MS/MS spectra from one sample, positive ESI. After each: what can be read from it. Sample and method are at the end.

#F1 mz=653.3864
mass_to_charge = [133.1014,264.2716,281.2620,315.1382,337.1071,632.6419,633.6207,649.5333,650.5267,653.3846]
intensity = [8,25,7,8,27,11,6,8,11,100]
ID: Ion formula probably C35H57O11+. This scan alone may not settle the call. Eluted at 9.5 min.

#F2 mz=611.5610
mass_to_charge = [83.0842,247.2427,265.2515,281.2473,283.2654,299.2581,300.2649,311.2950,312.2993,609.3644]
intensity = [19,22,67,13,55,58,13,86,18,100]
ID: Not annotated. Eluted at 9.5 min.

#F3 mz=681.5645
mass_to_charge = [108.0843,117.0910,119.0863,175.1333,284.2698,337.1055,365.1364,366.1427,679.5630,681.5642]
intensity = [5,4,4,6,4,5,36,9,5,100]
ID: Small ions: 119.0863 C9H11+. Eluted at 9.5 min.

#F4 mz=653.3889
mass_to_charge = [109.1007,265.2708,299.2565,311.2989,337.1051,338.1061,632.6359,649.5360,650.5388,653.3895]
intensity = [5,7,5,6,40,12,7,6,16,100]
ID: Ion formula probably C35H57O11+. This scan alone may not settle the call. Eluted at 9.5 min.

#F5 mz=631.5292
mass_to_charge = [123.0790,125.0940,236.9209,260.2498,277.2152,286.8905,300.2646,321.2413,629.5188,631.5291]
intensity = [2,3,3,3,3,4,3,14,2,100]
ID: Fragments: 321.2413 C20H33O3+, 277.2152 C18H29O2+. Ion formula probably C40H71O5+. Eluted at 9.5 min.

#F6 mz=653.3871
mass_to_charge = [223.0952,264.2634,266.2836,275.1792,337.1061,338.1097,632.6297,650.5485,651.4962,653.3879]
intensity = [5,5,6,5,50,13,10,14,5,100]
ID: Ion formula probably C35H57O11+. This scan alone may not settle the call. Estimated probability 0.56. Eluted at 9.5 min.

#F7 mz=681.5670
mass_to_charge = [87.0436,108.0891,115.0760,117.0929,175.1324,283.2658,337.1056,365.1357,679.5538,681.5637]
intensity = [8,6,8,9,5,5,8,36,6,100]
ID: Small ions: 115.0760 C6H11O2+, 87.0436 C4H7O2+. Eluted at 9.5 min.

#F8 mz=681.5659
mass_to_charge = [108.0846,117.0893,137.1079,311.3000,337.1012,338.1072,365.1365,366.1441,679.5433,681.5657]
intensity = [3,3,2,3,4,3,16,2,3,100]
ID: Small ions: 137.1079 C8H13N2+. Eluted at 9.5 min.

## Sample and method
Instrument: maXis
Sample metadata: run type: blank
Study: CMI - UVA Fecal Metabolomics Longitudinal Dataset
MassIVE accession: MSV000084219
